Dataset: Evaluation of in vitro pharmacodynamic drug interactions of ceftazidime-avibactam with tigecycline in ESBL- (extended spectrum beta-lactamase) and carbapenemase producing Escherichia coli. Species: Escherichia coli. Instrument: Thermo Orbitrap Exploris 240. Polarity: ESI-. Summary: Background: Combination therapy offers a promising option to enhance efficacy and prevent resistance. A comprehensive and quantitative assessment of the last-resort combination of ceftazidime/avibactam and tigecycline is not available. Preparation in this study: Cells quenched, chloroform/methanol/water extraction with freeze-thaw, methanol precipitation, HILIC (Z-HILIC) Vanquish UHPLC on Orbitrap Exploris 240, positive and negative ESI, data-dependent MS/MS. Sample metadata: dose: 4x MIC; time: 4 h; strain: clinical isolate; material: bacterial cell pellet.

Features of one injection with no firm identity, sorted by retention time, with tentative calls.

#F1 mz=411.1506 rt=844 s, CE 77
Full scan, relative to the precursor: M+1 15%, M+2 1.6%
211.0704;100 [C7H12N2NaO4-], 411.1502;35 [C15H24N4NaO8- (precursor)], 181.0600;6 [C6H10N2NaO3-], 158.1683;3, 79.8751;3, 201.2109;3, 88.9779;3
ID: Likely alanyl-gamma-glutamyl-meso-diaminopimelic acid, CC(N)C(=O)NC(CCC(=O)NC(CCCC(N)C(=O)O)C(=O)O)C(=O)O or a close isomer (C15H26N4O8, [M+Na-2H]-). Another ion of the same compound would help confirm this.

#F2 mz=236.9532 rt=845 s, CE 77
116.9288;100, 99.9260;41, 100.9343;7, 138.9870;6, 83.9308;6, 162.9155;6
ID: Likely metal adduct ion.

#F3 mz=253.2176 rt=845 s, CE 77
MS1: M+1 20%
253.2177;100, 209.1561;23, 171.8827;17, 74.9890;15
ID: Composition C16H29O2-; not identified further. This scan alone may not settle the call.

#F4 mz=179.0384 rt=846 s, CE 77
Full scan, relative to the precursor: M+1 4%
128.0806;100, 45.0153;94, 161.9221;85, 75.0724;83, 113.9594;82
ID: Ion formula probably C6H11O4S-. This scan alone may not settle the call. Much of the strong signal is not assigned to this ion.

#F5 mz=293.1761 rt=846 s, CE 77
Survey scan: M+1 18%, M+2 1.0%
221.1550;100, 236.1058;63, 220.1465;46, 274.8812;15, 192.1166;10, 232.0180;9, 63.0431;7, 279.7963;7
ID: Ranked ion formulas (unconfirmed): C17H25O4-, score 0.85. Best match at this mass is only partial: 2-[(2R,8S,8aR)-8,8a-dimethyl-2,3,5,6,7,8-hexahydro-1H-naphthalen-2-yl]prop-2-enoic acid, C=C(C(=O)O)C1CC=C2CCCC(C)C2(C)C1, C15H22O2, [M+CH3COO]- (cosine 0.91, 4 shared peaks).

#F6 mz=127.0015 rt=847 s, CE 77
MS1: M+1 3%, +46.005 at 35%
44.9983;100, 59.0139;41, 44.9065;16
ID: Reads as salt cluster ion (C3H4O4Na-). This scan alone may not settle the call.

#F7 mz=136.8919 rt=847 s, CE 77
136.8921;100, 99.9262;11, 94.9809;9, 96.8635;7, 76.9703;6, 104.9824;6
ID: Likely inorganic or metal-containing ion. The spectrum may be mixed.

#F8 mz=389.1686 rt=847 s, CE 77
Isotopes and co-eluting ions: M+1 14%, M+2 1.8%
189.0884;100 [C7H13N2O4-], 128.0719;24 [C6H10NO2-], 128.0356;24 [C5H6NO3-], 389.1693;20 [C15H25N4O8- (precursor)], 371.1577;16 [C15H23N4O7- loss of H2O], 199.0723;15 [C8H11N2O4-], 171.0775;12 [C7H11N2O3-], 88.0406;12 [C3H6NO2-], 145.0988;12 [C6H13N2O2-], 172.0621;6 [C7H10NO4-], 155.0830;6 [C7H11N2O2-], 282.1103;5 [C12H16N3O5-], 127.0879;5 [C6H11N2O-], 200.1051;4 [C8H14N3O3-], 300.1218;4, 327.1676;3, 111.0452;3, 137.0730;3
ID: Likely alanyl-gamma-glutamyl-meso-diaminopimelic acid, CC(N)C(=O)NC(CCC(=O)NC(CCCC(N)C(=O)O)C(=O)O)C(=O)O or a close isomer (C15H26N4O8, [M-H]-).
Structure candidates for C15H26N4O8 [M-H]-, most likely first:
  alanyl-gamma-glutamyl-meso-diaminopimelic acid, CC(N)C(=O)NC(CCC(=O)NC(CCCC(N)C(=O)O)C(=O)O)C(=O)O (74%)
  CC(N)C(=O)NC(CCC(=O)O)C(=O)NC(CCCC(N)C(=O)O)C(=O)O (5%)
  none of these (21%)

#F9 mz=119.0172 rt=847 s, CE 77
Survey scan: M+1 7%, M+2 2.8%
119.0172;100 [C4H7O2S- (precursor)], 76.9703;59 [CHO2S- loss of C3H6], 60.9753;14 [CHOS- loss of C3H6O], 101.0066;12 [C4H5OS- loss of H2O], 59.9674;11
ID: Ion formula probably C4H7O2S-. Likely class: Sulfonyls.

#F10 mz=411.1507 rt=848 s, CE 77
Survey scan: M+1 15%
211.0707;100 [C7H12N2NaO4-], 411.1477;20 [C15H24N4NaO8- (precursor)], 181.0606;11 [C6H10N2NaO3-], 211.2130;11, 202.8052;10, 142.1685;8, 139.1556;8, 55.9523;8
ID: Likely alanyl-gamma-glutamyl-meso-diaminopimelic acid, CC(N)C(=O)NC(CCC(=O)NC(CCCC(N)C(=O)O)C(=O)O)C(=O)O or a close isomer (C15H26N4O8, [M+Na-2H]-). Another ion of the same compound would help confirm this.

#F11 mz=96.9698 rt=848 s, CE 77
78.9593;100 [CClO2- loss of H2O], 96.9699;28 [CH2ClO3- (precursor)], 79.9578;12, 76.9034;6, 70.0702;6
ID: Ion formula probably CH2ClO3-. This scan alone may not settle the call.
Structure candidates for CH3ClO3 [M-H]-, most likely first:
  chloromethanetriol, OC(O)(O)Cl (22%)
  none of these (78%)

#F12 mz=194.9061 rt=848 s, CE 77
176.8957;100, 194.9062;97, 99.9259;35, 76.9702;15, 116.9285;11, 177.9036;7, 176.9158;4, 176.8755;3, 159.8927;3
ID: Likely inorganic or metal-containing ion.

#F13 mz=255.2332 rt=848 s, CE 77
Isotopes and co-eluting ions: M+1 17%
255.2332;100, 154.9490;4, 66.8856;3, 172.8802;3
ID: Composition C16H31O2-; not identified further.

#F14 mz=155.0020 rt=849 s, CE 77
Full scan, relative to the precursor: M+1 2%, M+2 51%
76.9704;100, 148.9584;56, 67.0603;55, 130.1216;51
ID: Ion formula probably C3H7O5S-.

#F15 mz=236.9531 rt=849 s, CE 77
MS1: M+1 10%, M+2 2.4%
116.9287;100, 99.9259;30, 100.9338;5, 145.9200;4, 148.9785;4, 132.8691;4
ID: Likely inorganic or metal-containing ion. This scan alone may not settle the call.

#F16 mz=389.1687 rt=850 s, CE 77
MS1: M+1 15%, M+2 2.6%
189.0885;100 [C7H13N2O4-], 128.0354;26 [C5H6NO3-], 128.0723;19 [C6H10NO2-], 389.1707;16 [C15H25N4O8- (precursor)], 145.0985;16 [C6H13N2O2-], 199.0726;15 [C8H11N2O4-], 171.0784;11 [C7H11N2O3-], 88.0408;9 [C3H6NO2-], 371.1577;9 [C15H23N4O7- loss of H2O], 189.1095;6, 155.0830;6 [C7H11N2O2-], 127.0876;5 [C6H11N2O-], 127.0517;5 [C5H7N2O2-], 68.9788;4, 60.0136;3, 111.0454;3, 172.0620;3, 345.1861;3
ID: Likely alanyl-gamma-glutamyl-meso-diaminopimelic acid, CC(N)C(=O)NC(CCC(=O)NC(CCCC(N)C(=O)O)C(=O)O)C(=O)O or a close isomer (C15H26N4O8, [M-H]-).
Structure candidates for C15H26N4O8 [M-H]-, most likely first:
  alanyl-gamma-glutamyl-meso-diaminopimelic acid, CC(N)C(=O)NC(CCC(=O)NC(CCCC(N)C(=O)O)C(=O)O)C(=O)O (75%)
  CC(N)C(=O)NC(CCC(=O)O)C(=O)NC(CCCC(N)C(=O)O)C(=O)O (5%)
  none of these (20%)

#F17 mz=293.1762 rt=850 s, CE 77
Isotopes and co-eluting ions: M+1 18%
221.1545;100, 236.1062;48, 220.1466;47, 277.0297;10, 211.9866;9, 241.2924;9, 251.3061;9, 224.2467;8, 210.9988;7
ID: Ranked ion formulas (unconfirmed): C17H25O4-, score 0.85. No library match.

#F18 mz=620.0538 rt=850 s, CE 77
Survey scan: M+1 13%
78.9591;100 [O3P-], 158.9258;41, 402.9945;33 [C9H13N2O12P2-], 111.0207;15 [C4H3N2O2-], 384.9876;10 [C14H11O9P2-], 272.9574;6 [C5H7O9P2-], 305.0178;5 [C9H10N2O8P-], 203.8827;5, 195.0009;5, 98.0424;4, 236.8638;4
ID: [M-H]- of C17H25N3O18P2; best candidate, uncertain: CC(=O)NC1C(OP(=O)(O)OP(=O)(O)OCC2OC(n3ccc(=O)[nH]c3=O)C(O)C2O)OC(C(=O)O)C(O)C1O.
Structure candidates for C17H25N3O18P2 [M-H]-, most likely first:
  CC(=O)NC1C(OP(=O)(O)OP(=O)(O)OCC2OC(n3ccc(=O)[nH]c3=O)C(O)C2O)OC(C(=O)O)C(O)C1O (69%)
  CC(=O)NC1C(O)OC(C(=O)OP(=O)(O)OP(=O)(O)OCC2OC(n3ccc(=O)[nH]c3=O)C(O)C2O)C(O)C1O (5%)
  CC(=O)NC1C(O)OC(C(=O)OC2C(COP(=O)(O)OP(=O)(O)O)OC(n3ccc(=O)[nH]c3=O)C2O)C(O)C1O (4%)
  none of these (22%)

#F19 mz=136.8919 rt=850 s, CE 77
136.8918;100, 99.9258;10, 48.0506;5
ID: Likely inorganic or metal-containing ion. This scan alone may not settle the call. The spectrum may be mixed.

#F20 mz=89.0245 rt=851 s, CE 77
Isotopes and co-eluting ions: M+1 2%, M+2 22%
89.0247;100 [C3H5O3- (precursor)], 43.0190;43 [C2H3O- loss of CH2O2], 64.8874;10
ID: Composition C3H5O3-; not identified further. This scan alone may not settle the call.

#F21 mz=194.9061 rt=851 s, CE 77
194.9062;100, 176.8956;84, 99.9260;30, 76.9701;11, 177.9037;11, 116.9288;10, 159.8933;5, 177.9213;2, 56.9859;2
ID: Likely inorganic or metal-containing ion.

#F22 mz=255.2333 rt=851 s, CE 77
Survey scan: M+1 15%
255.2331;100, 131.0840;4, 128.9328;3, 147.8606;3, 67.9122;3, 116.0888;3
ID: Ion formula probably C16H31O2-.

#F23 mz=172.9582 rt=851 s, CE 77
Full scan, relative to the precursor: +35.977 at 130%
154.9476;100 [C2H3O4S2- loss of H2O], 131.0830;34, 76.9702;18 [CHO2S- loss of CH4O3S]
ID: Composition C2H5O5S2-; not identified further. This scan alone may not settle the call.

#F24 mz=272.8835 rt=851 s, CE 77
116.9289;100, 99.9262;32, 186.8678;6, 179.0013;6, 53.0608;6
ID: Likely inorganic or metal-containing ion.

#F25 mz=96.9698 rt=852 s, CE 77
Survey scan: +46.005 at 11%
78.9592;100 [CClO2- loss of H2O], 96.9698;40 [CH2ClO3- (precursor)], 79.9576;9
ID: Ion formula probably CH2ClO3-. This scan alone may not settle the call.
Structure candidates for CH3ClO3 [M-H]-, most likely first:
  chloromethanetriol, OC(O)(O)Cl (30%)
  none of these (70%)
